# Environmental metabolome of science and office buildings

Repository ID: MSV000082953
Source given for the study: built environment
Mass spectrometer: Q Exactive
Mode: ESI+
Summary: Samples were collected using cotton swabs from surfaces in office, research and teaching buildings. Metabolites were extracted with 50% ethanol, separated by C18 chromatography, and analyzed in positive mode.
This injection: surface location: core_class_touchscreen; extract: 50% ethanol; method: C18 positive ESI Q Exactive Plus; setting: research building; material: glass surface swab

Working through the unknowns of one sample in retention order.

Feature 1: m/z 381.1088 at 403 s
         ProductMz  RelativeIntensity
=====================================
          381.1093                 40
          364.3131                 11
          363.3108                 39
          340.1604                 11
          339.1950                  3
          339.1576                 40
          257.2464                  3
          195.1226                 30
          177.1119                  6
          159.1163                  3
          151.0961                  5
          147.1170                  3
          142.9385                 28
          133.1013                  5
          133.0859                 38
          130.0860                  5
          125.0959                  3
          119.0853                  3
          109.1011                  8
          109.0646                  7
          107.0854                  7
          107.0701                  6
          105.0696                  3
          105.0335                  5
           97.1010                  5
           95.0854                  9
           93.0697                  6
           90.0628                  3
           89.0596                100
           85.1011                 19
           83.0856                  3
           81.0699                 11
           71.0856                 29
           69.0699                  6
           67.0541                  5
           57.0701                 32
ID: By mass alone: 151.0961 C6H15O4+, 133.1013 C10H13+, 133.0859 C6H13O3+, 130.0860 C6H12NO2+, 109.1011 C8H13+, 109.0646 C7H9O+, 107.0854 C8H11+, 107.0701 C4H11O3+, 97.1010 C7H13+, 95.0854 C7H11+, 93.0697 C7H9+, 89.0596 C4H9O2+, 85.1011 C6H13+, 81.0699 C6H9+, 71.0856 C5H11+, 69.0699 C5H9+, 67.0541 C5H7+, 57.0701 C4H9+. Possible markers: 133.0859 (polyethylene glycol unit), 89.0596 (polyethylene glycol unit). Formula: undetermined. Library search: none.

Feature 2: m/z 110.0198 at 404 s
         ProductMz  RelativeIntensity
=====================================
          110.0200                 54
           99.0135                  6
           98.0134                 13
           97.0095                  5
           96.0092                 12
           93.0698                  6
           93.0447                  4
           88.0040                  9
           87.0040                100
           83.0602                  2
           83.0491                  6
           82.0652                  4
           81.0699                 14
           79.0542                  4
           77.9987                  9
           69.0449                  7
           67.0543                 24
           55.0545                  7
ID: Formula: undetermined. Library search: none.

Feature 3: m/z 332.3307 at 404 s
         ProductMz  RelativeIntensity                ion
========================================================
          332.3309                 60        precursor
          212.2370                 20         C14H30N+
          149.0596                  8
          120.0887                  5
          119.0854                100           C9H11+
           91.0542                  3
           58.0654                  6           C3H8N+
ID: Likely dodecyl-[(4-ethylphenyl)methyl]-dimethylazanium, CCCCCCCCCCCC[N+](C)(C)Cc1ccc(CC)cc1 or a close isomer (C23H42N, [M]+). Class: Benzene and substituted derivatives.
Structure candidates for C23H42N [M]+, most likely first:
  dodecyl-[(4-ethylphenyl)methyl]-dimethylazanium, CCCCCCCCCCCC[N+](C)(C)Cc1ccc(CC)cc1 72%
  not listed 28%

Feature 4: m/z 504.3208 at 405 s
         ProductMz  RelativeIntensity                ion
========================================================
          485.3225                  3
          440.1553                  4
          424.3627                  4
          408.3399                 11
          407.3362                 85 C22H47O6+ loss of H3NO3S
          301.2727                  4        C18H37O3+
          257.2472                  6        C16H33O2+
          239.1485                 19        C10H23O6+
          195.1224                  3
          177.1118                 12         C8H17O4+
          167.1069                  3
          151.0965                  4
          145.1013                  3
          133.0858                 56         C6H13O3+
          130.0861                  5
          125.0962                  4          C8H13O+
          123.0804                  3
          121.1013                  3
          119.0856                  3
          111.1168                  3
          111.0804                  3
          109.1011                  5           C8H13+
          107.0855                  7           C8H11+
          107.0702                  3
           99.1167                  5           C7H15+
           97.1012                  5           C7H13+
           95.0854                  6           C7H11+
           93.0697                  4            C7H9+
           89.0596                100          C4H9O2+
           85.1011                 18           C6H13+
           83.0855                  5           C6H11+
           81.0697                  5            C6H9+
           73.0649                  4           C4H9O+
           71.0856                 23           C5H11+
           69.0700                  4            C5H9+
           57.0701                 25            C4H9+
ID: [M+NH4]+ of C22H46O9S; a weak lead is C12-alkyl-5-ethoxy-sulfate, CCCCCCCCCCCCOCCOCCOCCOCCOCCOS(=O)(=O)O or something close to it. Class: Organic sulfuric acids and derivatives. A better scan would help confirm this.
Structure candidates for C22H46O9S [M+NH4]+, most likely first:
  C12-alkyl-5-ethoxy-sulfate, CCCCCCCCCCCCOCCOCCOCCOCCOCCOS(=O)(=O)O 66%
  not listed 34%

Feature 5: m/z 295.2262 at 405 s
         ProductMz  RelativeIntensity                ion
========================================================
          295.2263                  9        precursor
          278.2192                 11
          277.2158                100 C18H29O2+ loss of H2O
          259.2054                 10 C18H27O+ loss of 2 H2O
          241.1947                  9 C18H25+ loss of 3 H2O
          231.2105                 11 C17H27+ loss of CH2O2 + H2O
          179.1428                 21         C12H19O+
          165.1271                  9         C11H17O+
          161.1323                 18          C12H17+
          151.1116                 58         C10H15O+
          149.1322                 10          C11H17+
          147.1166                 16          C11H15+
          135.1167                 16          C10H15+
          133.1011                 21          C10H13+
          125.0960                 13          C8H13O+
          121.1011                 14           C9H13+
          119.0854                 11           C9H11+
          109.1011                 17           C8H13+
          107.0854                 25           C8H11+
          105.0698                 14            C8H9+
           99.0804                 24          C6H11O+
           97.1011                  9           C7H13+
           95.0854                 20           C7H11+
           95.0490                 21           C6H7O+
           93.0698                 30            C7H9+
           91.0541                 11            C7H7+
           83.0854                 10           C6H11+
           83.0491                  9           C5H7O+
           81.0698                 33            C6H9+
           81.0334                 18           C5H5O+
           79.0542                 17            C6H7+
           71.0855                 21           C5H11+
           69.0699                 23            C5H9+
           67.0543                 27            C5H7+
           57.0701                  9            C4H9+
           55.0545                 10            C4H7+
ID: C18H31O3+; most likely C18H30O3 as [M+H]+. No structure assigned. Class: Fatty Acyls.

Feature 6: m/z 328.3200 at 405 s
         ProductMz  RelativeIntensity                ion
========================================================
          328.3211                100        precursor
          272.2952                  3 C17H38NO+ loss of C3H4O
          268.2638                  1 C17H34NO+ loss of C3H8O
          149.1323                  1
          147.1169                  1          C11H15+
          135.1170                  1          C10H15+
          127.1117                  1          C8H15O+
          123.1167                  1           C9H15+
          121.1014                  2           C9H13+
          119.0856                  1           C9H11+
          118.1224                  1
          111.1169                  1           C8H15+
          109.1010                  2           C8H13+
          107.0856                  1           C8H11+
          104.0705                 19        C4H10NO2+
          100.0758                  2         C5H10NO+
           99.0915                  2
           97.1010                  3           C7H13+
           95.0856                  4           C7H11+
           93.0701                  1            C7H9+
           89.0598                  1
           85.1010                  4           C6H13+
           85.0647                  1
           83.0854                  3           C6H11+
           81.0699                  4            C6H9+
           76.0393                  4         C2H6NO2+
           71.0855                  6           C5H11+
           69.0700                  3            C5H9+
           67.0543                  1            C5H7+
           62.0604                  1          C2H8NO+
           58.0654                 11           C3H8N+
           57.0701                  8            C4H9+
           55.0547                  1            C4H7+
ID: C20H42NO2+; most likely C20H41NO2 as [M+H]+. No structure assigned.

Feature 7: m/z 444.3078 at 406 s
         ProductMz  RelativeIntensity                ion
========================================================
          399.2506                 49 C18H40O7P+ loss of C2H7N
          399.0732                 15
          315.1795                 10
          299.1613                 86       C12H28O6P+
          199.0728                100        C6H16O5P+
          195.1223                 10
          164.0785                 22
          163.0752                 42        C10H11O2+
          143.0104                 11         C2H8O5P+
          135.1168                 11          C10H15+
          133.0858                 18         C6H13O3+
          125.0960                 17          C8H13O+
          123.1168                 14           C9H15+
          121.1010                 18           C9H13+
          119.0856                 14           C9H11+
          109.1013                 23           C8H13+
          109.0648                 11           C7H9O+
          107.0853                 22           C8H11+
          106.0369                 16
          105.0334                 55           C7H5O+
          101.0960                 39          C6H13O+
           97.1013                 14           C7H13+
           95.0854                 24           C7H11+
           95.0491                 15           C6H7O+
           93.0699                 14            C7H9+
           89.0596                 59          C4H9O2+
           85.0284                 32          C4H5O2+
           83.0855                 38           C6H11+
           81.0698                 22            C6H9+
           71.0855                 22           C5H11+
           70.0655                 13
           69.0700                 12            C5H9+
           67.0544                 11            C5H7+
           59.0494                 19           C3H7O+
           57.0701                 67            C4H9+
           55.0545                 28            C4H7+
ID: C20H47NO7P+; most likely C20H43O7P as [M+NH4]+. No structure assigned. A better scan would help confirm this.

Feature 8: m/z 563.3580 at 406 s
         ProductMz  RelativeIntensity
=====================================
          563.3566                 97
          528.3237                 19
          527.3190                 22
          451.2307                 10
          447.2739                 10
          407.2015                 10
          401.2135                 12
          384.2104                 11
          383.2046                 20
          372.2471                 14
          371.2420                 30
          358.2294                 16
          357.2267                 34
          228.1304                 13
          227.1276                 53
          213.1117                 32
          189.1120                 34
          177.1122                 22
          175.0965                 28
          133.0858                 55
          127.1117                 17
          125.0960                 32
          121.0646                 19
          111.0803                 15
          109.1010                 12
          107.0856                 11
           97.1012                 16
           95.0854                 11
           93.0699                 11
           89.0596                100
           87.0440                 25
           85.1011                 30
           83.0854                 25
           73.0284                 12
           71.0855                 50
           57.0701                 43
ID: Formula candidates: C32H51O8+ (score 0.70, explains 88%). Assuming C32H51O8+: main product ions: 451.2307 C24H35O8+, 447.2739 C26H39O6+, 371.2420 C20H35O6+, 357.2267 C19H33O6+, 227.1276 C12H19O4+, 213.1117 C11H17O4+, 189.1120 C9H17O4+, 175.0965 C8H15O4+, 127.1117 C8H15O+, 125.0960 C8H13O+, 121.0646 C8H9O+, 111.0803 C7H11O+, 109.1010 C8H13+, 107.0856 C8H11+, 97.1012 C7H13+, 95.0854 C7H11+, 93.0699 C7H9+, 87.0440 C4H7O2+, 85.1011 C6H13+, 83.0854 C6H11+, 73.0284 C3H5O2+, 71.0855 C5H11+, 57.0701 C4H9+. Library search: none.

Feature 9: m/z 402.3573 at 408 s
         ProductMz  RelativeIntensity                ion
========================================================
          402.3571                 32        precursor
          284.2662                 12
          283.2628                100        C18H35O2+
ID: Likely 2-hexadecanoyloxyethyl-bis(2-hydroxyethyl)-methylazanium, CCCCCCCCCCCCCCCC(=O)OCC[N+](C)(CCO)CCO or a close isomer (C23H48NO4, [M]+).
Structure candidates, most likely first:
  2-hexadecanoyloxyethyl-bis(2-hydroxyethyl)-methylazanium, CCCCCCCCCCCCCCCC(=O)OCC[N+](C)(CCO)CCO as [M]+ 70%
  2-[2-[2-(methylamino)ethoxy]ethoxy]ethyl hexadecanoate, CCCCCCCCCCCCCCCC(=O)OCCOCCOCCNC as [M+H]+ 5%
  not listed 25%

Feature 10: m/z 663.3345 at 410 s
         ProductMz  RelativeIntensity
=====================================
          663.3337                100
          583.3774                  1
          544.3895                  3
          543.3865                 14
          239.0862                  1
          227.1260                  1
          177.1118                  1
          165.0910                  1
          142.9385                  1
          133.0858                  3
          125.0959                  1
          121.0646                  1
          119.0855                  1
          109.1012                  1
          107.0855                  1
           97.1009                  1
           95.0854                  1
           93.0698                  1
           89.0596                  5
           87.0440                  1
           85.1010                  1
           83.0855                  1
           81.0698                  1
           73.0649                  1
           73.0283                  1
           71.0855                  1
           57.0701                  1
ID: By mass alone: 133.0858 C6H13O3+, 125.0959 C8H13O+, 121.0646 C8H9O+, 109.1012 C8H13+, 107.0855 C8H11+, 95.0854 C7H11+, 93.0698 C7H9+, 89.0596 C4H9O2+, 87.0440 C4H7O2+, 85.1010 C6H13+, 81.0698 C6H9+, 73.0283 C3H5O2+, 71.0855 C5H11+, 57.0701 C4H9+. Possible markers: 133.0858 (polyethylene glycol unit), 89.0596 (polyethylene glycol unit). Formula: undetermined. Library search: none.

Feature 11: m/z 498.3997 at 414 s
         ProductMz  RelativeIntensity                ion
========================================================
          482.3768                  2
          481.3733                 18 C25H53O8+ loss of NH3
          327.2009                  9        C14H31O8+
          287.2578                  5
          283.1748                  3
          243.2316                  8        C15H31O2+
          239.1486                  2
          221.1376                  2
          177.1120                 17         C8H17O4+
          155.1793                  3
          133.0858                 52         C6H13O3+
          130.0862                  5
          125.0959                  2
          117.0909                  4
          107.0703                  3
           99.1167                  4           C7H15+
           97.1011                  5           C7H13+
           90.0629                  3
           89.0596                100          C4H9O2+
           87.0440                  4          C4H7O2+
           85.1011                 23           C6H13+
           83.0854                  3
           73.0647                  6           C4H9O+
           71.0855                 23           C5H11+
           57.0701                 26            C4H9+
ID: [M+NH4]+ of C25H52O8; a weak lead is CCCCCCCCCCCOCCOCCOCCOCCOCCOCCOCCO or something close to it. Class: Organooxygen compounds.
Structure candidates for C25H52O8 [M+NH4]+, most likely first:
  CCCCCCCCCCCOCCOCCOCCOCCOCCOCCOCCO 54%
  not listed 46%

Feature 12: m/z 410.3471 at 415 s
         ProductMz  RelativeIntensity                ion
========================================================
          394.3239                  4
          393.3199                 34 C21H45O6+ loss of NH3
          287.2570                  2
          243.2317                  5
          239.1487                 22        C10H23O6+
          195.1228                  4         C8H19O5+
          177.1120                 11
          155.1795                  3
          151.0962                  4         C6H15O4+
          147.1168                  2
          134.0893                  2
          133.0858                 53
          130.0862                  5
          117.0909                  2
          109.1012                  3
          107.0703                  3
           99.1169                  4
           97.1012                  4
           95.0854                  2
           90.0628                  2
           89.0596                100
           87.0440                  2
           85.1011                 23           C6H13+
           83.0854                  3
           81.0698                  3
           73.0647                  5           C4H9O+
           71.0855                 24           C5H11+
           69.0700                  3
           57.0701                 26            C4H9+
ID: [M+NH4]+ of C21H44O6; a weak lead is 2-[2-[2-[2-(2-undecoxyethoxy)ethoxy]ethoxy]ethoxy]ethanol, CCCCCCCCCCCOCCOCCOCCOCCOCCO or something close to it. Class: Organooxygen compounds.
Structure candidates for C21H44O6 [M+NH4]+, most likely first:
  2-[2-[2-[2-(2-undecoxyethoxy)ethoxy]ethoxy]ethoxy]ethanol, CCCCCCCCCCCOCCOCCOCCOCCOCCO 56%
  CC(C)CCCCCCCCOCCOCCOCCOCCOCCO 6%
  CCCCCCCC(C)CCOCCOCCOCCOCCOCCO 5%
  CCC(C)CCCCCCCOCCOCCOCCOCCOCCO 5%
  not listed 28%

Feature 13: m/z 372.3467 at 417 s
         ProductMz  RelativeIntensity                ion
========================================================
          372.3459                 38        precursor
          284.2662                 12
          283.2628                100 C18H35O2+ loss of C4H11NO
           57.0701                  3
ID: Likely 2-hexadecanoyloxyethyl-(2-hydroxyethyl)-dimethylazanium, CCCCCCCCCCCCCCCC(=O)OCC[N+](C)(C)CCO or a close isomer (C22H46NO3, [M]+).
Structure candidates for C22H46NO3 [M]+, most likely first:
  2-hexadecanoyloxyethyl-(2-hydroxyethyl)-dimethylazanium, CCCCCCCCCCCCCCCC(=O)OCC[N+](C)(C)CCO 82%
  not listed 18%

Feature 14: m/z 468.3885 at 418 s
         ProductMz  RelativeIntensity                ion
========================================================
          452.3660                  7
          451.3639                 38 C24H51O7+ loss of NH3
          301.2727                  4
          283.1749                 27        C12H27O7+
          257.2474                  6        C16H33O2+
          239.1484                  3
          221.1386                  3
          195.1228                  4
          177.1121                 21
          133.0858                 67
          130.0862                  5
          125.0958                  2
          123.1169                  2
          121.1013                  3
          117.0910                  3
          113.1323                  4           C8H17+
          111.1167                  6           C8H15+
          109.1011                  5           C8H13+
          107.0854                  4
          107.0702                  2
          103.0391                  4
           99.1168                  8           C7H15+
           97.1013                  8           C7H13+
           95.0854                  6           C7H11+
           93.0698                  3
           89.0596                100
           87.0439                  3
           85.1011                 33           C6H13+
           83.0854                  6           C6H11+
           81.0698                  4            C6H9+
           73.0648                  4           C4H9O+
           71.0855                 44           C5H11+
           69.0699                  7            C5H9+
           59.0493                  3
           57.0701                 49            C4H9+
           55.0545                  3
ID: [M+NH4]+ of C24H50O7; a weak lead is Hexaethylene glycol monododecyl ether, CCCCCCCCCCCCOCCOCCOCCOCCOCCOCCO or something close to it. Class: Organooxygen compounds.
Structure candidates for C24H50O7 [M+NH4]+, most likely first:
  Hexaethylene glycol monododecyl ether, CCCCCCCCCCCCOCCOCCOCCOCCOCCOCCO 57%
  not listed 43%

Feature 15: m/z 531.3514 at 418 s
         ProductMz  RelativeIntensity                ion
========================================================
          531.3510                100        precursor
          514.3486                  1
          513.3416                  5 C28H49O8+ loss of H2O
          415.2804                  1
          388.2391                  1
          387.2374                  7        C20H35O7+
          371.2423                  7        C20H35O6+
          369.2264                  6        C20H33O6+
          343.2478                  6        C19H35O5+
          331.1740                  1        C16H27O7+
          245.1379                  4        C12H21O5+
          227.1274                  9        C12H19O4+
          201.1485                  4        C11H21O3+
          199.1326                  1        C11H19O3+
          189.1119                 13         C9H17O4+
          171.1013                  2         C9H15O3+
          153.0909                  1         C9H13O2+
          143.1065                  2         C8H15O2+
          135.0804                  1          C9H11O+
          133.0860                  1         C6H13O3+
          127.1117                  6          C8H15O+
          125.0960                 12          C8H13O+
          109.1009                  2           C8H13+
          107.0854                  3           C8H11+
           97.1011                  8           C7H13+
           95.0854                  1           C7H11+
           93.0699                  1            C7H9+
           89.0596                  2          C4H9O2+
           87.0440                  1          C4H7O2+
           83.0855                  3           C6H11+
           81.0698                  2            C6H9+
           79.0542                  1            C6H7+
           71.0855                  1           C5H11+
           67.0544                  2            C5H7+
           57.0701                  7            C4H9+
           55.0545                  2            C4H7+
ID: Tentative composition C28H51O9+.

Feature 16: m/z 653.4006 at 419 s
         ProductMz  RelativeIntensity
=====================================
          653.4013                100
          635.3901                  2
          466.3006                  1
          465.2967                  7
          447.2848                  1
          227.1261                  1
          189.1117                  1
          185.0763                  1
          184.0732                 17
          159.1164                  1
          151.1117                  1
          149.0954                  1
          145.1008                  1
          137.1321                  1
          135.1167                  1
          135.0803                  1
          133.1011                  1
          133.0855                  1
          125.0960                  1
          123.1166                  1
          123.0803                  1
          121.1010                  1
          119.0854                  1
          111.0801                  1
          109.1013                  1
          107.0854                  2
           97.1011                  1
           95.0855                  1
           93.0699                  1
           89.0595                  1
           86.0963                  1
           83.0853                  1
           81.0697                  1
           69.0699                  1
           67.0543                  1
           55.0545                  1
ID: Losses from the precursor: H2O to 635.3901. Formula candidates: C34H57N2O10+ (score 0.70, explains 100%). Assuming C34H57N2O10+: fragments: 635.3901 C34H55N2O9+, 465.2967 C25H41N2O6+, 447.2848 C25H39N2O5+, 189.1117 C9H17O4+, 151.1117 C10H15O+, 149.0954 C10H13O+, 137.1321 C10H17+, 135.1167 C10H15+, 133.1011 C10H13+, 125.0960 C8H13O+, 121.1010 C9H13+, 119.0854 C9H11+, 111.0801 C7H11O+, 109.1013 C8H13+, 107.0854 C8H11+, 97.1011 C7H13+, 95.0855 C7H11+, 93.0699 C7H9+, 86.0963 C5H12N+, 83.0853 C6H11+, 81.0697 C6H9+, 69.0699 C5H9+, 67.0543 C5H7+, 55.0545 C4H7+. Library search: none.
